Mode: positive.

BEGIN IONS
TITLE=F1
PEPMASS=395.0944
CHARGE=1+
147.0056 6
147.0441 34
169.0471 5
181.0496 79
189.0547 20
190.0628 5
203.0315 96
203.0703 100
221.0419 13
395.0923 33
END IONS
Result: Formula candidates: C16H20NaO10+, score 0.61. The first would be C16H20O10 as [M+Na]+. Under C16H20NaO10+: fragments: 221.0419 C9H10NaO5+, 203.0703 C12H11O3+, 203.0315 C9H8NaO4+, 189.0547 C11H9O3+, 181.0496 C9H9O4+, 169.0471 C6H10NaO4+, 147.0441 C9H7O2+, 147.0056 C6H4NaO3+. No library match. Elutes at 3.8 min.

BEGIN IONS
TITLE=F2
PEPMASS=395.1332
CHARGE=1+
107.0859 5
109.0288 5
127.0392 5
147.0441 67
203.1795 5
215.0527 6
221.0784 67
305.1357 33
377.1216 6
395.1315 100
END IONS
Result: Ion C17H24NaO9+, likely [M+Na]+ of C17H24O9; structure open. Elutes at 4.1 min.
Fragment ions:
- 107.0859 C8H11+
- 109.0288 C6H5O2+
- 127.0392 C6H7O3+
- 147.0441 C9H7O2+
- 215.0527 C7H12NaO6+
- 221.0784 C10H14NaO4+
- 305.1357 C15H22NaO5+
- 377.1216 C17H22NaO8+
- 395.1315 C17H24NaO9+ (precursor)

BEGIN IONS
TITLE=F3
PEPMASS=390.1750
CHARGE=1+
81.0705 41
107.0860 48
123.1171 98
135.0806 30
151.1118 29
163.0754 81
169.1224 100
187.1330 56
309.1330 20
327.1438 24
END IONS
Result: Ion C17H28NO9+, likely [M+NH4]+ of C17H24O9; structure open. Elutes at 4.4 min.
Fragment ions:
- 81.0705 C6H9+
- 107.0860 C8H11+
- 123.1171 C9H15+
- 135.0806 C9H11O+
- 151.1118 C10H15O+
- 163.0754 C10H11O2+
- 169.1224 C10H17O2+
- 187.1330 C10H19O3+
- 309.1330 C16H21O6+
- 327.1438 C16H23O7+

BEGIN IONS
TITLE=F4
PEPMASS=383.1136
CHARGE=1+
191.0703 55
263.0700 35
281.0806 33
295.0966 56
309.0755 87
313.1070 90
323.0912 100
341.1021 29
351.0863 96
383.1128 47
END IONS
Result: Best ion formula, uncertain: C21H19O7+. Elutes at 4.5 min.
Fragment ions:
- 191.0703 C11H11O3+
- 263.0700 C17H11O3+
- 281.0806 C17H13O4+
- 295.0966 C18H15O4+
- 309.0755 C18H13O5+
- 313.1070 C18H17O5+
- 323.0912 C19H15O5+
- 341.1021 C19H17O6+
- 351.0863 C20H15O6+
- 383.1128 C21H19O7+ (precursor)

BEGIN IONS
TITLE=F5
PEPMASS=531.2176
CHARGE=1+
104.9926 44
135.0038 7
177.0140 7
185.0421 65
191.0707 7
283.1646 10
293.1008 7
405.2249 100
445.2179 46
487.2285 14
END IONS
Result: Losses from the precursor: CO2 to 487.2285, C3H2O3 to 445.2179. No confident formula. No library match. Elutes at 4.6 min.

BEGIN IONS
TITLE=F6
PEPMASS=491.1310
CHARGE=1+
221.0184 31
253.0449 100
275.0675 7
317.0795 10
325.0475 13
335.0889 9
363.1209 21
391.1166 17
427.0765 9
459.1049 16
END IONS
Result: Losses from the precursor: CH4O to 459.1049. No confident formula. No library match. Elutes at 4.8 min.

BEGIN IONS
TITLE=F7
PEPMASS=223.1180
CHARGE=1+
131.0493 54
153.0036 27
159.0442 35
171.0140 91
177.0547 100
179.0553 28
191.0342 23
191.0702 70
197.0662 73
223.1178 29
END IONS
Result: Best ion formula, uncertain: C9H19O6+. This spectrum alone may not be enough to confirm it. Much of the strong signal is not assigned to this ion. Elutes at 4.8 min.

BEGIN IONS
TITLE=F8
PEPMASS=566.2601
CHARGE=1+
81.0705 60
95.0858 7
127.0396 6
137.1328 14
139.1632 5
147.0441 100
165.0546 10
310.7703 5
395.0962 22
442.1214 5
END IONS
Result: Best ion formula, uncertain: C28H40NO11+. Elutes at 4.9 min.
Fragment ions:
- 81.0705 C6H9+
- 95.0858 C7H11+
- 127.0396 C6H7O3+
- 137.1328 C10H17+
- 147.0441 C9H7O2+
- 165.0546 C9H9O3+

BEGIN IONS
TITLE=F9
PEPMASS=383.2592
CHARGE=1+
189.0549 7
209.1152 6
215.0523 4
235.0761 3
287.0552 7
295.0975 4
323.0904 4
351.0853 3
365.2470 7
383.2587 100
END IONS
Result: Best ion formula, uncertain: C25H35O3+. A better scan would help confirm this. Elutes at 5.0 min.

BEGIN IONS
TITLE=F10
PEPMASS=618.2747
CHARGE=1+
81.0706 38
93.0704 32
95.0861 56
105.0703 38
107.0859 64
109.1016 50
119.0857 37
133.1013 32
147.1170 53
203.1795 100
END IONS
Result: Ion C28H44NO14+, likely [M+NH4]+ of C28H40O14; structure open. Elutes at 5.0 min.
Fragment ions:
- 81.0706 C6H9+
- 93.0704 C7H9+
- 95.0861 C7H11+
- 105.0703 C8H9+
- 107.0859 C8H11+
- 109.1016 C8H13+
- 119.0857 C9H11+
- 133.1013 C10H13+
- 147.1170 C11H15+
- 203.1795 C15H23+

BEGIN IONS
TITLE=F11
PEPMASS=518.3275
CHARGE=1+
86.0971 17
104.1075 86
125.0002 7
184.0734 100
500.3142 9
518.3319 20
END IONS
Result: By mass alone: 104.1075 C5H14NO+, 86.0971 C5H12N+. Commonly read as 104.1075 (choline), though other structures fit. No confident formula. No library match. Elutes at 5.2 min.

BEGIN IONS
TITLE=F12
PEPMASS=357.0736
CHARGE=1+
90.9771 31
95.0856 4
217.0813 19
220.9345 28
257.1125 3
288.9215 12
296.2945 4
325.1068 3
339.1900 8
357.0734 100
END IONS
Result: Best ion formula, uncertain: C20H14NaO5+. This ion alone may not settle the call. Elutes at 5.4 min.

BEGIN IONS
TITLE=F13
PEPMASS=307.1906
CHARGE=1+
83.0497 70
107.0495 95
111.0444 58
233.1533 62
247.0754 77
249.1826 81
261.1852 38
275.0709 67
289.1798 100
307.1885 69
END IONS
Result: Losses from the precursor: H2O to 289.1798, CH2O2 to 261.1852. By mass alone: 111.0444 C6H7O2+, 107.0495 C7H7O+, 83.0497 C5H7O+. No confident formula. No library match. Elutes at 5.4 min.

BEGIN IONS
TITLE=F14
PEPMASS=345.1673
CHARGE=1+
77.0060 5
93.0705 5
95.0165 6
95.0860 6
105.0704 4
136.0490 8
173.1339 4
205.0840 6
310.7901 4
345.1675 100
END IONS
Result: Ion C18H26NaO5+, likely [M+Na]+ of C18H26O5; structure open. Elutes at 5.5 min.
Fragment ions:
- 93.0705 C7H9+
- 95.0860 C7H11+
- 105.0704 C8H9+
- 205.0840 C10H14NaO3+
- 345.1675 C18H26NaO5+ (precursor)

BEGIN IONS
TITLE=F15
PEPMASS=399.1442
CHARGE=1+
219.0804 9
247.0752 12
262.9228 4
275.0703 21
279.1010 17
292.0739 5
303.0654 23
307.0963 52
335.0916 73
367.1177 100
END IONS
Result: Ion C22H23O7+, likely [M+H]+ of C22H22O7; structure open. Elutes at 5.5 min.
Fragment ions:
- 219.0804 C16H11O+
- 247.0752 C17H11O2+
- 303.0654 C19H11O4+
- 307.0963 C19H15O4+
- 335.0916 C20H15O5+
- 367.1177 C21H19O6+

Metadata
Species: Stachytarpheta cayennensis
Instrument: Q Exactive
Extract: methanol-water (4:1)
Latitude and longitude as deposited: 21.64 N, 158.06 W
Method: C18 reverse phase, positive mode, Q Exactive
Material: plant
Project: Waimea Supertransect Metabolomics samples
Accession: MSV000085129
